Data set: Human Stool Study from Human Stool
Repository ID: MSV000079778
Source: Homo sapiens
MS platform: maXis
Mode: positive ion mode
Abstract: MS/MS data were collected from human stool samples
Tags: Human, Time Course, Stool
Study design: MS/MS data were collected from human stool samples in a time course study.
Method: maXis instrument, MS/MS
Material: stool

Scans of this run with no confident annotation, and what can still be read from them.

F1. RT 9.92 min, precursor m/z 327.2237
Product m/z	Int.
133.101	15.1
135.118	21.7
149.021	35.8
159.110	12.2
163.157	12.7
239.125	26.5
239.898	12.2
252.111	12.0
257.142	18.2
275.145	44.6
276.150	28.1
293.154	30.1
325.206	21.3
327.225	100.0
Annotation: By mass alone: 163.157 C6H19N4O+, 135.118 C10H15+. Formula: undetermined. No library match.

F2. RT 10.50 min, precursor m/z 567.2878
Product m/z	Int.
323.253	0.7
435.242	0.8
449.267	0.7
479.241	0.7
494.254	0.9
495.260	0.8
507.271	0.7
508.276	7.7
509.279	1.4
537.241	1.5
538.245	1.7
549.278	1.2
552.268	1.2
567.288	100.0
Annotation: Mass differences fit H2O to 549.278, C5H8O4 to 435.242. Formula: undetermined. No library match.

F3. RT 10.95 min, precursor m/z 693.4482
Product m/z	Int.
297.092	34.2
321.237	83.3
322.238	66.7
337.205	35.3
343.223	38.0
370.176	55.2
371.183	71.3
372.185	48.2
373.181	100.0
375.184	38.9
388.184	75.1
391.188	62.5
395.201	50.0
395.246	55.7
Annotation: Candidate ion formulas, none certain: C39H66O8P+ 0.31. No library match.

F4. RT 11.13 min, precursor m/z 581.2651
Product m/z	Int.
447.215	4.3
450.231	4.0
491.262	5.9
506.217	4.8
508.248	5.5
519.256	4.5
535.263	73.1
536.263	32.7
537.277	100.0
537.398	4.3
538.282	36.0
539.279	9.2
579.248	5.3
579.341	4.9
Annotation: Mass differences fit CO2 to 537.277, CH2O2 to 535.263. Formula: undetermined. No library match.

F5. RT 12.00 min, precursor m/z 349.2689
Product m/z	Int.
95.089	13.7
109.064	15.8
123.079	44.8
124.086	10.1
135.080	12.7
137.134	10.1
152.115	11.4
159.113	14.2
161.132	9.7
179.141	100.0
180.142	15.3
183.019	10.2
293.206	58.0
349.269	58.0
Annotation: Mass differences fit C4H8 to 293.206. By mass alone: 137.134 C10H17+. Formula: undetermined. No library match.

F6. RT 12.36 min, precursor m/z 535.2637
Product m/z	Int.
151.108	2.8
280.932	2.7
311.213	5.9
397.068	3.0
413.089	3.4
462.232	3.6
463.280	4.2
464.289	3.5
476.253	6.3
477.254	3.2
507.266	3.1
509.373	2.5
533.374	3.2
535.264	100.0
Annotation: Mass differences fit CO to 507.266. Formula: undetermined. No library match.

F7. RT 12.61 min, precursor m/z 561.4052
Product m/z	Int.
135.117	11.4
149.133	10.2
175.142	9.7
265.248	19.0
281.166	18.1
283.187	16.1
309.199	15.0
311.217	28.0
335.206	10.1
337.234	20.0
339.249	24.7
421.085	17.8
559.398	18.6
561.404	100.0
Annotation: Formula: undetermined. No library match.

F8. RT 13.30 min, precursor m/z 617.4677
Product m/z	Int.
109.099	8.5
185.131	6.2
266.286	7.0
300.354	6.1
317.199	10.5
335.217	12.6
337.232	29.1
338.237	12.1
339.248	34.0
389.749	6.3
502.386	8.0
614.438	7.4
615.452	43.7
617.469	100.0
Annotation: Tentative composition C36H66NaO6+. A better scan would help confirm this.
